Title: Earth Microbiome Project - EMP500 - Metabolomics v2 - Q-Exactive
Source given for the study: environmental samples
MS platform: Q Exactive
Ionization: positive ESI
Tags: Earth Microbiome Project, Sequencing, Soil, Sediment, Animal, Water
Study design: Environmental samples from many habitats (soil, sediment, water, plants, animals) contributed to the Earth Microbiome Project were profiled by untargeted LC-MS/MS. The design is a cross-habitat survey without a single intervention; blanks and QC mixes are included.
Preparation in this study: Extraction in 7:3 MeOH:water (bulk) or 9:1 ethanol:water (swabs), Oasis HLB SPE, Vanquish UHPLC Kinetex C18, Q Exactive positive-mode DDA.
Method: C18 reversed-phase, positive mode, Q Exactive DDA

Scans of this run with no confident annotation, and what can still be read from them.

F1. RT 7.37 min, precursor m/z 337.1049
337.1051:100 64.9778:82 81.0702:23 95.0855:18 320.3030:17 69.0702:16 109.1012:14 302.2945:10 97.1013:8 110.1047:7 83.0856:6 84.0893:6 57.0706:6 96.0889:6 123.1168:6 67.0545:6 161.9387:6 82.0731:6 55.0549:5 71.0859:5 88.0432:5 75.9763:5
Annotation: Tentative composition C18H18NaO5+.

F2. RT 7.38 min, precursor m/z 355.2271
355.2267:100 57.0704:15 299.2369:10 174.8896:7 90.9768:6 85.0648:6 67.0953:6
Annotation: C23H31O3+; most likely C23H30O3 as [M+H]+. No structure assigned. (p = 0.73).
Ranked candidates for C23H30O3 [M+H]+: CCCCC(=O)OC1CCC2C3C=Cc4cc(O)ccc4C3CCC12C 0.42; CCCCC(=O)Oc1ccc2c(c1)CCC1C2CCC2(C)C(=O)CCC12 0.09; CCCCC(=O)c1cc2c(cc1O)CCC1C2CCC2(C)C(=O)CCC12 0.08; something else 0.41

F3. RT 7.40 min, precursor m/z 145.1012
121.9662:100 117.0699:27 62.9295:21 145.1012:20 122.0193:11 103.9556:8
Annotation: The ion is C11H13+. This scan alone may not settle the call. Much of the strong signal is not assigned to this ion.

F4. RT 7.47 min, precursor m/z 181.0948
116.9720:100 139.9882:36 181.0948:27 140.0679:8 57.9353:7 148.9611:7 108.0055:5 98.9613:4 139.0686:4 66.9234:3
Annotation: Tentative composition C7H14N2NaO2+. Much of the strong signal is not assigned to this ion.

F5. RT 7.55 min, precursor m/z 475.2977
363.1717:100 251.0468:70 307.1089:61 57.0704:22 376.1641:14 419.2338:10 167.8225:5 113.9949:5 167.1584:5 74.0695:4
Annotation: [M+H]+ of C28H43O4P; best candidate, uncertain: bis(2,4-ditert-butylphenyl) hydrogen phosphate, CC(C)(C)c1ccc(OP(=O)(O)Oc2ccc(C(C)(C)C)cc2C(C)(C)C)c(C(C)(C)C)c1. (p = 0.58).
Ranked candidates for C28H43O4P [M+H]+: bis(2,4-ditert-butylphenyl) hydrogen phosphate, CC(C)(C)c1ccc(OP(=O)(O)Oc2ccc(C(C)(C)C)cc2C(C)(C)C)c(C(C)(C)C)c1 0.58; something else 0.42

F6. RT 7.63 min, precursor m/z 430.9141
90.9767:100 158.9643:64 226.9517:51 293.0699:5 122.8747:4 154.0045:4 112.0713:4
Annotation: Likely salt cluster ion: C6H6O12Na7+. (p = 0.84)

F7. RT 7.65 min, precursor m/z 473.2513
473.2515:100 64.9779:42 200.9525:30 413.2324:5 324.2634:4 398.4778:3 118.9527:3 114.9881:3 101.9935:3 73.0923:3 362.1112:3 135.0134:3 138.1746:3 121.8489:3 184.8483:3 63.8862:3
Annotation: Tentative composition C25H38NaO7+. This scan alone may not settle the call.

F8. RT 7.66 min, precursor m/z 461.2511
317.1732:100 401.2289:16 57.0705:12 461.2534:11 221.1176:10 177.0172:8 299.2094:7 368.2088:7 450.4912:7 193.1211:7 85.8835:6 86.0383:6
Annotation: Tentative composition C24H38NaO7+. (p = 0.56)

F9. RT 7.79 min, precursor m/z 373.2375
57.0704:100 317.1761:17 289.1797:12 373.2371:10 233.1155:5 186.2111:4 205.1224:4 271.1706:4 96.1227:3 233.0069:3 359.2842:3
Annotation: C23H33O4+; most likely C23H32O4 as [M+H]+. No structure assigned. (p = 0.87)

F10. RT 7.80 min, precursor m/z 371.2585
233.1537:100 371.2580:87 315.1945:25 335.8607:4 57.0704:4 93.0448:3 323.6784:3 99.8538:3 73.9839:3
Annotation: Tentative composition C24H35O3+. (p = 0.85)

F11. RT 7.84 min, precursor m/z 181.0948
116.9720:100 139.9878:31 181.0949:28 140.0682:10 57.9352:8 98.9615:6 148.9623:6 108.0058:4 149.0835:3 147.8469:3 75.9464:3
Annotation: Tentative composition C7H14N2NaO2+. Much of the strong signal is not assigned to this ion.

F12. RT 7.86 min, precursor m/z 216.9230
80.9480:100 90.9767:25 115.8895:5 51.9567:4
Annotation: Likely inorganic or metal-containing ion. (p = 0.65)

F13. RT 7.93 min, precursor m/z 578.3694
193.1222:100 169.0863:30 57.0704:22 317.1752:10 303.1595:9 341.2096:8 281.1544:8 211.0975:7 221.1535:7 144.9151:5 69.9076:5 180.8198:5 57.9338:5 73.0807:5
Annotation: C32H52NO8+; most likely C32H48O8 as [M+NH4]+. No structure assigned. (p = 0.79)

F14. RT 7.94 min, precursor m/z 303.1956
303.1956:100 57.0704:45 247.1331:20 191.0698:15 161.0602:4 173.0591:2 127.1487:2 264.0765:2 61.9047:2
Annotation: C19H27O3+; most likely C19H26O3 as [M+H]+. No structure assigned. (p = 0.83)

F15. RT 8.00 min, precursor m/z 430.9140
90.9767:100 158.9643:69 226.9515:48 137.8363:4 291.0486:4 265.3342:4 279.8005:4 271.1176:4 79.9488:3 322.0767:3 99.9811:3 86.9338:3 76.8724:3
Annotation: Likely salt cluster ion: C6H6O12Na7+. (p = 0.84)

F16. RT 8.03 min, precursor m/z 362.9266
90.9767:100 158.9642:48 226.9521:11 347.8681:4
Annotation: Likely salt cluster ion: C5H5O10Na6+. (p = 0.94)

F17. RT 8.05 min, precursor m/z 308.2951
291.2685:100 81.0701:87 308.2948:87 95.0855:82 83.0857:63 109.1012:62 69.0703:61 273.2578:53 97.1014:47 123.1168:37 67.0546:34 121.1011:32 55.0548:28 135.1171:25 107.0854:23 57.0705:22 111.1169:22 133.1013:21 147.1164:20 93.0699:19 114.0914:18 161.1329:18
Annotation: C20H38NO+; most likely C20H37NO as [M+H]+. No structure assigned. (p = 0.88)

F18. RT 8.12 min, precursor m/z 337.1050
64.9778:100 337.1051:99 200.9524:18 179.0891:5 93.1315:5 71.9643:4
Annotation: Tentative composition C18H18NaO5+. This scan alone may not settle the call. Much of the strong signal is not assigned to this ion.

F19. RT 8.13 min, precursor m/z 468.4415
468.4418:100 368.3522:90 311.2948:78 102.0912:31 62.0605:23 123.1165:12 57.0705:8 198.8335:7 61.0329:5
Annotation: [M+H]+ of C29H57NO3; probably CCCCCCCCCCCCCCCCCC(=O)OCCN1C(C)(C)CC(O)CC1(C)C or a near isomer. (p = 0.71).
Ranked candidates for C29H57NO3 [M+H]+: CCCCCCCCCCCCCCCCCC(=O)OCCN1C(C)(C)CC(O)CC1(C)C 0.71; something else 0.29

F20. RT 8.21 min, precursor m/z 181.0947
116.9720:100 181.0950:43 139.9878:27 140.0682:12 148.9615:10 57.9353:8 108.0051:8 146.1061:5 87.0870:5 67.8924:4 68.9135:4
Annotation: Tentative composition C7H14N2NaO2+. Much of the strong signal is not assigned to this ion.

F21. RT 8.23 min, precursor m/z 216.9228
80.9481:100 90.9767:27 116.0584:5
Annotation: Likely salt cluster ion: C2O2ClF3Na3+. This scan alone may not settle the call. (p = 0.95)

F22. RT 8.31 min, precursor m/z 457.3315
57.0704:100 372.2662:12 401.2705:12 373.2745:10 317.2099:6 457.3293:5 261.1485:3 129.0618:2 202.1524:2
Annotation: The ion is C29H45O4+. This scan alone may not settle the call. (p = 0.97)
